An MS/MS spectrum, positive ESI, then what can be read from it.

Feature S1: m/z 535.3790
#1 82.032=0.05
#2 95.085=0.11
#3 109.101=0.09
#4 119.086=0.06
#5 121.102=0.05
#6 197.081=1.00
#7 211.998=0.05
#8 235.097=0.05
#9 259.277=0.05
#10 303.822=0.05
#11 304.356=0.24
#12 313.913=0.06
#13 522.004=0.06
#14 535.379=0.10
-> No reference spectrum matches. Formula candidates: C35H51O4+ (score 0.52, explains 55%). Under C35H51O4+: fragment formulas: 235.097 C13H15O4+, 197.081 C10H13O4+, 121.102 C9H13+, 119.086 C9H11+, 109.101 C8H13+, 95.085 C7H11+. Retention 8.0 min.

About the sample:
Organism or sample type: Komagataella phaffii
MS platform: Q Exactive HF
Run details: method: 2D HILIC-RP LC-MS/MS, positive mode, Q Exactive HF, data-dependent; material: yeast cells lipid extract
Data set: Komagataella phaffii lipids 2D RP HILIC
